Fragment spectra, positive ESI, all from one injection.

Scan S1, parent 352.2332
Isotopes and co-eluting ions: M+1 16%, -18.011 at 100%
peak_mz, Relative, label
97.064, 100, C6H9O+
131.070, 82, C6H11O3+
101.059, 64, C5H9O2+
123.080, 61, C8H11O+
113.059, 58, C6H9O2+
99.044, 54, C5H7O2+
95.085, 32, C7H11+
111.080, 31, C7H11O+
115.075, 29, C6H11O2+
137.096, 28, C9H13O+
89.059, 23, C4H9O2+
256.844, 22, 
59.049, 21, C3H7O+
139.887, 21, 
Assignment: Ion C16H34NO7+, likely [M+NH4]+ of C16H30O7; structure open. Observed at 647 s. CE 20.

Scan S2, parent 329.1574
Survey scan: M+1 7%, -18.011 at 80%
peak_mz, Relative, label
98.984, 100, 
123.041, 10, C5H8NaO2+
183.063, 5, C7H12NaO4+
181.083, 5, C8H14NaO3+
137.057, 5, C6H10NaO2+
197.078, 4, C8H14NaO4+
Assignment: Ion formula probably C14H26NaO7+. This ion alone may not settle the call. Observed at 648 s. CE 35.

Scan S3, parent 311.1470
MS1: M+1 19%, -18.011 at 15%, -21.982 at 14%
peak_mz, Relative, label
179.068, 100, C8H12NaO3+
237.110, 94, C11H18NaO4+ (loss of C3H6O2)
123.041, 73, C5H8NaO2+
253.141, 71, C12H22NaO4+ (loss of C2H2O2)
123.080, 39, C8H11O+
213.994, 30, 
109.065, 29, C7H9O+
125.060, 27, C7H9O2+
245.758, 26, 
263.174, 25, 
63.893, 25, 
Assignment: Ion C14H24NaO6+, likely [M+Na]+ of C14H24O6; structure open. This scan alone may not settle the call. Observed at 648 s. CE 35.

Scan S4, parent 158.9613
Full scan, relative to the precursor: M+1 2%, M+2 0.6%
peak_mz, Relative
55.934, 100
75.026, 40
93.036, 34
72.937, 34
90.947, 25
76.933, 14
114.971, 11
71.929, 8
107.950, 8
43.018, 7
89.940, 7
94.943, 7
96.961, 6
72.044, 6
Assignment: Likely iron adduct ion: FeC3H5NO3+. Observed at 648 s. CE 35.

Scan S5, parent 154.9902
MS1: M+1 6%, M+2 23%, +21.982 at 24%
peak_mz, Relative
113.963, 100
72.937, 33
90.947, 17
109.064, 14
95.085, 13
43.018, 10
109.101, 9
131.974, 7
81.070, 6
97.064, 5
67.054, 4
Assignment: Small ions: 43.018 C2H3O+. No confident formula. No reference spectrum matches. Observed at 649 s. CE 20.

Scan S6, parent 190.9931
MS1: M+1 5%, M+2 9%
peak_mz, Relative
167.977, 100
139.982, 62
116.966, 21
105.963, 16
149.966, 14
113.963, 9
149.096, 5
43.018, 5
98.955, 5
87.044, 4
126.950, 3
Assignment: Reads as inorganic or metal-containing ion. Observed at 649 s. CE 20.

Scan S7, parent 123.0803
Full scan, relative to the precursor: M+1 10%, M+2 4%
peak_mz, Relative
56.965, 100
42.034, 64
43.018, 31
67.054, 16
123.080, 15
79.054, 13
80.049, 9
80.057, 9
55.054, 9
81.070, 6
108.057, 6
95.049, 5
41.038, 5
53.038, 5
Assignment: Ion C8H11O+, likely [M+H]+ of C8H10O; structure open. Some main peaks are unassigned, so the spectrum may be mixed. Observed at 650 s. CE 45.

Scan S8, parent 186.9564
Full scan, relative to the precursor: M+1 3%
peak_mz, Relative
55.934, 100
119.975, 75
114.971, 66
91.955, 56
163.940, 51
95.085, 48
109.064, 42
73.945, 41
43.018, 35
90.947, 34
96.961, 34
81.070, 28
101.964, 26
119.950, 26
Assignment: Reads as inorganic or metal-containing ion. Observed at 650 s. CE 20.

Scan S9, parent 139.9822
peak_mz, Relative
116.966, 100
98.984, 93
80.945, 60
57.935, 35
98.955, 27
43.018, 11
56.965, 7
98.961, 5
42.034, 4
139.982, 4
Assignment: Reads as inorganic or metal-containing ion. Observed at 652 s. CE 35.

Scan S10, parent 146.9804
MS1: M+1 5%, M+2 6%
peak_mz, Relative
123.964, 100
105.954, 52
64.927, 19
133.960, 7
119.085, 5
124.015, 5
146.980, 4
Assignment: Reads as inorganic or metal-containing ion. Observed at 652 s. CE 20.

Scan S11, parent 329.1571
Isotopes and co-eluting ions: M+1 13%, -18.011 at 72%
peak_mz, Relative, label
98.984, 100, 
123.041, 12, C5H8NaO2+
183.063, 9, C7H12NaO4+
197.078, 7, C8H14NaO4+
181.083, 5, C8H14NaO3+
137.057, 5, C6H10NaO2+
125.021, 3, 
Assignment: Ion formula probably C14H26NaO7+. This ion alone may not settle the call. Observed at 653 s. CE 35.

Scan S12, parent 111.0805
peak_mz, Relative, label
43.018, 100, C2H3O+ (loss of C5H8)
55.054, 56, C4H7+ (loss of C3H4O)
111.080, 29, C7H11O+ precursor
93.070, 18, C7H9+ (loss of H2O)
42.034, 15, 
91.054, 15, 
95.049, 13, C6H7O+ (loss of CH4)
41.038, 12, C3H5+ (loss of C4H6O)
55.018, 10, C3H3O+ (loss of C4H8)
56.965, 9, 
69.033, 8, C4H5O+ (loss of C3H6)
88.004, 8, 
83.085, 6, C6H11+ (loss of CO)
77.038, 5, C6H5+ (loss of CH6O)
Assignment: Ion C7H11O+, likely [M+H]+ of C7H10O; structure open. The spectrum may be mixed. Observed at 654 s. CE 35.

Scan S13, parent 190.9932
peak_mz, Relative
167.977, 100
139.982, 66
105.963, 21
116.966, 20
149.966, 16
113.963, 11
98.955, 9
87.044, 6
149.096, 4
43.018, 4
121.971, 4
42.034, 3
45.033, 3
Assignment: Reads as inorganic or metal-containing ion. Observed at 654 s. CE 20.

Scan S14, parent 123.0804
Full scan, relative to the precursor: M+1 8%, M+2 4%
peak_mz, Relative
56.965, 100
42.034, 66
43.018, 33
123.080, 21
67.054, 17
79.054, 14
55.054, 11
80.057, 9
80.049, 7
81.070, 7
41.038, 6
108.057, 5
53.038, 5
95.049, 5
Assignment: Ion C8H11O+, likely [M+H]+ of C8H10O; structure open. Some main peaks are unassigned, so the spectrum may be mixed. Observed at 655 s. CE 45.

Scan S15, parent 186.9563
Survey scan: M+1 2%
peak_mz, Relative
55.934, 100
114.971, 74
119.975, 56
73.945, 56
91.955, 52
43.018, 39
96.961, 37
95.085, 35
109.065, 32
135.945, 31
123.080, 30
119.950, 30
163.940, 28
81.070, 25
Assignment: Reads as inorganic or metal-containing ion. Observed at 655 s. CE 20.

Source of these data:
Source: Homo sapiens
MS platform: Thermo Orbitrap Fusion Lumos Tribrid
Study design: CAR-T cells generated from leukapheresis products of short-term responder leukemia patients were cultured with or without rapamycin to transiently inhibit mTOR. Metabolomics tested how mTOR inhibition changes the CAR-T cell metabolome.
This injection: method: reversed-phase positive mode; treatment: rapamycin (mTOR inhibitor); health: leukemia, short-term responder to CD19 CAR T therapy; material: CAR-T cells; outcome: Short term responders
Data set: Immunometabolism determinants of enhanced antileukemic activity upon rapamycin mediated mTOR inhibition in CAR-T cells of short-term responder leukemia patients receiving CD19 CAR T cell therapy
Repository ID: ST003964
